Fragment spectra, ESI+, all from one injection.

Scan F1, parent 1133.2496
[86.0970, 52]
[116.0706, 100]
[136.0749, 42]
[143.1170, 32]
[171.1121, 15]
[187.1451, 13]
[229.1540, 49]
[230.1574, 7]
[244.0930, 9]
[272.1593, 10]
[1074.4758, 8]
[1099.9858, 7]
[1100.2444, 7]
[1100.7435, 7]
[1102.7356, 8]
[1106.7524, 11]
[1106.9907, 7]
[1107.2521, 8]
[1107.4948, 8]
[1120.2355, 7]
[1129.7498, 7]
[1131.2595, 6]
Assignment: Low-mass fragments fit 116.0706 C5H10NO2+, 86.0970 C5H12N+. Possible markers: 86.0970 (leucine or isoleucine immonium). Formula: undetermined. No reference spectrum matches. It comes off at 318 s.

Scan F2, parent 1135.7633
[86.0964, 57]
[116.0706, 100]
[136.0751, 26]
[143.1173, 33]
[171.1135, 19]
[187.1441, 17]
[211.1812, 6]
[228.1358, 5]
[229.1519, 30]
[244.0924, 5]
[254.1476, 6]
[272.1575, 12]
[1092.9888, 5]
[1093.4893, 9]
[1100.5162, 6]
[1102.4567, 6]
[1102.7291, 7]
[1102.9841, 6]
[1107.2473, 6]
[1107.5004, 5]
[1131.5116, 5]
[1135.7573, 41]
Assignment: Low-mass fragments fit 116.0706 C5H10NO2+, 86.0964 C5H12N+. Possible markers: 86.0964 (leucine or isoleucine immonium). Formula: undetermined. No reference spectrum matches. It comes off at 320 s.

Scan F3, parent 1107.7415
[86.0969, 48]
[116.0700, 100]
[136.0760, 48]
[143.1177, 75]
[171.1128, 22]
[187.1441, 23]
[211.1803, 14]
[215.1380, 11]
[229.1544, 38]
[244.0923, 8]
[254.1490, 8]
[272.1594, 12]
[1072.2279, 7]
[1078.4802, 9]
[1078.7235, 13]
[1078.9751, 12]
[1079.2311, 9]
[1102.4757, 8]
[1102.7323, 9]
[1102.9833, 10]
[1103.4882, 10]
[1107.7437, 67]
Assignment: Low-mass fragments fit 143.1177 C7H15N2O+, 136.0760 C8H10NO+, 116.0700 C5H10NO2+, 86.0969 C5H12N+. Possible markers: 136.0760 (tyrosine immonium), 86.0969 (leucine or isoleucine immonium). Formula: undetermined. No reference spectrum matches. It comes off at 321 s.

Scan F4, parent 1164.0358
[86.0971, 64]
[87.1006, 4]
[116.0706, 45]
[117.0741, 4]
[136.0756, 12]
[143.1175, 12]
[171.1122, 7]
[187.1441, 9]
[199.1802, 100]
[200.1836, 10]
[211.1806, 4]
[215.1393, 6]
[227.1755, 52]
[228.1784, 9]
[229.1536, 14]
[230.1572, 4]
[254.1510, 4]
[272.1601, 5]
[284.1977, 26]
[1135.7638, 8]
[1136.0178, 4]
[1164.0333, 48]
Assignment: Low-mass fragments fit 136.0756 C8H10NO+, 116.0706 C5H10NO2+, 86.0971 C5H12N+. Possible markers: 86.0971 (leucine or isoleucine immonium). Formula: undetermined. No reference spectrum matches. It comes off at 324 s.

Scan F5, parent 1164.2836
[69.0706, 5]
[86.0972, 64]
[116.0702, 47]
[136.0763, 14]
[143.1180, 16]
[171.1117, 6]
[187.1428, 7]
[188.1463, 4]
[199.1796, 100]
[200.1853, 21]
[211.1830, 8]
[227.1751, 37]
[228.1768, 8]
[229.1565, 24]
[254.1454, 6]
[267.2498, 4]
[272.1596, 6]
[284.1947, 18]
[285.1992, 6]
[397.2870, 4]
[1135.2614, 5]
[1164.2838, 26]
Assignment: Low-mass fragments fit 143.1180 C7H15N2O+, 136.0763 C8H10NO+, 116.0702 C5H10NO2+. Formula: undetermined. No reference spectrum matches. It comes off at 326 s.

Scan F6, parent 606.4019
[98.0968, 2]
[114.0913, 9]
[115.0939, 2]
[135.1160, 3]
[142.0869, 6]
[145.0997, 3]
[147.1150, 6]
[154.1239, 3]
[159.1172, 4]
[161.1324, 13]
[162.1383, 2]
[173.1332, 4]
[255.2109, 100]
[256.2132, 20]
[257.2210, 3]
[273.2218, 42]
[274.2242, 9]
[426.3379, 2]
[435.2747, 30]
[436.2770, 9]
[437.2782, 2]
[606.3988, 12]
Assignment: Tentative composition C34H56NO8+. Class: Steroids and steroid derivatives. It comes off at 339 s.
Annotated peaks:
- 114.0913 C6H12NO+
- 142.0869 C7H12NO2+
- 159.1172 C12H15+
- 161.1324 C12H17+
- 255.2109 C19H27+
- 273.2218 C19H29O+
- 435.2747 C25H39O6+
- 606.3988 precursor

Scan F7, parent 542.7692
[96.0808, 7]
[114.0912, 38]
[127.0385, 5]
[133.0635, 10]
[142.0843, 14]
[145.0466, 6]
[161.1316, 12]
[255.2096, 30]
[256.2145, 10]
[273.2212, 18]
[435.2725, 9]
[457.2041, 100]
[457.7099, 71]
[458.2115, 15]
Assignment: Low-mass fragments fit 161.1316 C12H17+, 114.0912 C6H12NO+, 96.0808 C6H10N+. Formula: undetermined. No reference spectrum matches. It comes off at 339 s.

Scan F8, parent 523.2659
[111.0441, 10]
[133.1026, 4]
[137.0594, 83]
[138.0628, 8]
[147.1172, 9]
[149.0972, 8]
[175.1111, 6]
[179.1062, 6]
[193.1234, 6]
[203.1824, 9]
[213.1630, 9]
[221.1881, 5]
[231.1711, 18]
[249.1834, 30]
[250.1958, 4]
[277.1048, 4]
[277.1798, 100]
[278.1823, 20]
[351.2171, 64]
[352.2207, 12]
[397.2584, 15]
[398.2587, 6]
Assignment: Low-mass fragments fit 147.1172 C11H15+, 111.0441 C6H7O2+. Formula: undetermined. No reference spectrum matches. It comes off at 356 s.

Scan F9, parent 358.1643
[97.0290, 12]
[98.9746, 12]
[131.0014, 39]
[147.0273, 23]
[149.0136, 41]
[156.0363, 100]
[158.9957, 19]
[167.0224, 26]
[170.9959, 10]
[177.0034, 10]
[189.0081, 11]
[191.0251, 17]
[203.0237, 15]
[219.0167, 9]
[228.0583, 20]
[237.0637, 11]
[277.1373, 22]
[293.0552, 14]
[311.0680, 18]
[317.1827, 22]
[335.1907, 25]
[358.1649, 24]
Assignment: Low-mass fragments fit 97.0290 C5H5O2+. Formula: undetermined. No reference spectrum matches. It comes off at 380 s.

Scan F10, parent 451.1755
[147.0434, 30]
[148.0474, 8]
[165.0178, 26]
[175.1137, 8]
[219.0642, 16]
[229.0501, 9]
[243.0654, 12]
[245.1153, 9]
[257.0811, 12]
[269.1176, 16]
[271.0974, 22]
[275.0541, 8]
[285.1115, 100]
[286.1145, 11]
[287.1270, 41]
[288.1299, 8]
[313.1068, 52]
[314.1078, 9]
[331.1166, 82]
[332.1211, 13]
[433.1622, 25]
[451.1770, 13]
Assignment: Tentative composition C26H27O7+. It comes off at 399 s.
Annotated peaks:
- 147.0434 C9H7O2+
- 165.0178 C8H5O4+
- 219.0642 C12H11O4+
- 229.0501 C13H9O4+
- 243.0654 C14H11O4+
- 257.0811 C15H13O4+
- 269.1176 C17H17O3+
- 271.0974 C16H15O4+
- 275.0541 C14H11O6+
- 285.1115 C17H17O4+
- 287.1270 C17H19O4+
- 313.1068 C18H17O5+
- 331.1166 C18H19O6+
- 433.1622 C26H25O6+ loss of H2O
- 451.1770 precursor

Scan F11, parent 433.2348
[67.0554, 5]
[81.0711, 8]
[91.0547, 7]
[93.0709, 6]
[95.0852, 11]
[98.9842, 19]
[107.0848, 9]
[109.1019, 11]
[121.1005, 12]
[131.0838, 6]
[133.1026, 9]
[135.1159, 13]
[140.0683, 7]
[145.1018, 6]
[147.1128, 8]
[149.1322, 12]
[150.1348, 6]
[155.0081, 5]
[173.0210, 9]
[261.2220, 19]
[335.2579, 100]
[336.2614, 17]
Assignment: Tentatively the lipid LPA 18:3 (C21H37O7P, [M+H]+). It comes off at 403 s.
Annotated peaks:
- 91.0547 C7H7+
- 95.0852 C7H11+
- 98.9842 H4O4P+
- 107.0848 C8H11+
- 109.1019 C8H13+
- 121.1005 C9H13+
- 135.1159 C10H15+
- 145.1018 C11H13+
- 149.1322 C11H17+
- 173.0210 C3H10O6P+
- 261.2220 C18H29O+
- 335.2579 C21H35O3+ loss of H3PO4

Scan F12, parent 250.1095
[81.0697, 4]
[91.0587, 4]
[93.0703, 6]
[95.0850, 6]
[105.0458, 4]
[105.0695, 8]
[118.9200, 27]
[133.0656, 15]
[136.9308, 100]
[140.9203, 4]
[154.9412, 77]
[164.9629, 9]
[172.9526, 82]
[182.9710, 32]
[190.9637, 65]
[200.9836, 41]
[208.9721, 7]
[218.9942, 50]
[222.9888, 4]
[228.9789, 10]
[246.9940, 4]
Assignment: Low-mass fragments fit 105.0695 C8H9+, 95.0850 C7H11+, 93.0703 C7H9+. Formula: undetermined. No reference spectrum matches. It comes off at 423 s.

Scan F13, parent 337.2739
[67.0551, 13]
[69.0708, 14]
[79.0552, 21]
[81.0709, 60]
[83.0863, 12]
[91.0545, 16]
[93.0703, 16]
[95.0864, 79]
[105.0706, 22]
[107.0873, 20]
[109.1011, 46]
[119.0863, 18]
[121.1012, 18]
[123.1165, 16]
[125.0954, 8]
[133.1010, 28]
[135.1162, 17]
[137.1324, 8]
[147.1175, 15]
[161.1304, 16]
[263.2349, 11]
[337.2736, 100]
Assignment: Tentative composition C21H37O3+. Possibly formed in the source. It comes off at 443 s.
Annotated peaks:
- 67.0551 C5H7+
- 83.0863 C6H11+
- 91.0545 C7H7+
- 93.0703 C7H9+
- 105.0706 C8H9+
- 109.1011 C8H13+
- 119.0863 C9H11+
- 121.1012 C9H13+
- 123.1165 C9H15+
- 125.0954 C8H13O+
- 133.1010 C10H13+
- 135.1162 C10H15+
- 137.1324 C10H17+
- 147.1175 C11H15+
- 337.2736 precursor

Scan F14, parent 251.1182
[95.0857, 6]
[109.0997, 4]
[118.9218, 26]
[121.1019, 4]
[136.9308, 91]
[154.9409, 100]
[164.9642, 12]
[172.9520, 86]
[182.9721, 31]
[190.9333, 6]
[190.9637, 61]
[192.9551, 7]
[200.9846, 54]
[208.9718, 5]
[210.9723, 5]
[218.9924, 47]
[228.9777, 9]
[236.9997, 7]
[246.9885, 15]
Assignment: Reads as inorganic or metal-containing ion. It comes off at 444 s.

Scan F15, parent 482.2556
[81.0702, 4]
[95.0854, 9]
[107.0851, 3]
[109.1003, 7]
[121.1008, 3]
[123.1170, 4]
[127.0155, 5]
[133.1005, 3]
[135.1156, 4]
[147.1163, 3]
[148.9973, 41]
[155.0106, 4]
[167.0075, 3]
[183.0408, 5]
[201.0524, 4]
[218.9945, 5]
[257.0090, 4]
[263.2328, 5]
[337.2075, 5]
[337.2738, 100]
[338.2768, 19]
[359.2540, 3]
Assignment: Low-mass fragments fit 109.1003 C8H13+, 95.0854 C7H11+. Formula: undetermined. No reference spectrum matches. It comes off at 447 s.

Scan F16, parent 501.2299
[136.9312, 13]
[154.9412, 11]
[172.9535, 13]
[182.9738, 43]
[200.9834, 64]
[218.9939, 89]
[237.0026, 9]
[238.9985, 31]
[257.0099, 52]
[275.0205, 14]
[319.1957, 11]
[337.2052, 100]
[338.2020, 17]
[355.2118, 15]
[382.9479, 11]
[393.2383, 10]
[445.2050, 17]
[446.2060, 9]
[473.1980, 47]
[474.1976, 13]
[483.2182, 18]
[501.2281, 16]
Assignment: Losses from the precursor: H2O to 483.2182, C2H4 to 473.1980. Formula: undetermined. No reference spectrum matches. It comes off at 447 s.

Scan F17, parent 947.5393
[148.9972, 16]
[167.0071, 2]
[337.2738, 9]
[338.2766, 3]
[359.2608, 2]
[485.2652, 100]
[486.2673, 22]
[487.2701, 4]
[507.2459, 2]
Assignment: Tentative composition C46H86NaO14P2+. It comes off at 449 s.
Annotated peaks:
- 148.9972 C2H7NaO4P+
- 337.2738 C21H37O3+

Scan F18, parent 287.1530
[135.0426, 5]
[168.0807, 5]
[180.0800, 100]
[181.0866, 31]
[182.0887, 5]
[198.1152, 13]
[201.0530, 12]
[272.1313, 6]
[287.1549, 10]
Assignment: Tentative composition C20H19N2+. This scan alone may not settle the call. It comes off at 454 s.
Annotated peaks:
- 168.0807 C12H10N+
- 180.0800 C13H10N+
- 198.1152 C13H14N2+•
- 287.1549 precursor

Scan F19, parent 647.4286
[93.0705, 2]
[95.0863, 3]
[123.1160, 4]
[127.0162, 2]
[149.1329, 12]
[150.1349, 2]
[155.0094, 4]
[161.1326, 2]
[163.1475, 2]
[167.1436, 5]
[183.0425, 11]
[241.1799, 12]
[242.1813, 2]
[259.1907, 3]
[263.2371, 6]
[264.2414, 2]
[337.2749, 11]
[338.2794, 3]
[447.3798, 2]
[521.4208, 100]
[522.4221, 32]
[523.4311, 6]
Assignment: Likely formula C34H63O9P ([M+H]+, ion C34H64O9P+). It comes off at 543 s.
Annotated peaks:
- 123.1160 C9H15+
- 149.1329 C11H17+
- 155.0094 C3H8O5P+
- 167.1436 C11H19O+
- 241.1799 C14H25O3+
- 263.2371 C18H31O+
- 337.2749 C21H37O3+
- 521.4208 C32H57O5+
Chance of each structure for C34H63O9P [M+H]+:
- 0.11 CCCCCC=CCC=CCCCCCCCC(=O)OC(COC(=O)CCCCCCCCCCO)COP(=O)(O)OCC (in silico)
- 0.05 CCCCCC=CCC=CCCCCCCCC(=O)OCC(COP(=O)(O)OCC)OC(=O)CCCCCCCCCCO (in silico)
- 0.84 other

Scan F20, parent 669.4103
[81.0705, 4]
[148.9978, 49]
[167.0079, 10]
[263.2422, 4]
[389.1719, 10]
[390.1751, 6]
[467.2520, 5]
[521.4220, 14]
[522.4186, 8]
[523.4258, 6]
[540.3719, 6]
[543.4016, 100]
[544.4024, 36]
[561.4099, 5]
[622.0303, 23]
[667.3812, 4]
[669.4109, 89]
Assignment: Likely formula C34H63O9P ([M+Na]+, ion C34H63NaO9P+). This ion alone may not settle the call. It comes off at 544 s.
Annotated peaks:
- 148.9978 C2H7NaO4P+
- 167.0079 C2H9NaO5P+
- 389.1719 C18H30O7P+
- 467.2520 C23H41NaO6P+
- 521.4220 C32H57O5+
- 561.4099 C32H58NaO6+
- 669.4109 precursor

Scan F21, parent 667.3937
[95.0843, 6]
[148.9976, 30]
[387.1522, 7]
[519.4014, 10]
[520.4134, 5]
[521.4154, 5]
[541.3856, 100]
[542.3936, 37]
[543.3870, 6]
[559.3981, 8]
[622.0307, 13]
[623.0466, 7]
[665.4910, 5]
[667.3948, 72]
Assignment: Candidate ion formulas, none certain: C34H61NaO9P+ 0.11. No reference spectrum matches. It comes off at 568 s.

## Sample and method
Source given for the study: food metagenome
Mass spectrometer: maXis
Sample metadata: food category: food_source_plant; extract: ethanol-water (19:1); setting: solid material, frozen; method: C18 reverse phase UHPLC, ESI positive, Bruker maXis impact HD; material: Tomatoes_green_raw
Title: GFOP - Food - Beverage - Data set 1
MassIVE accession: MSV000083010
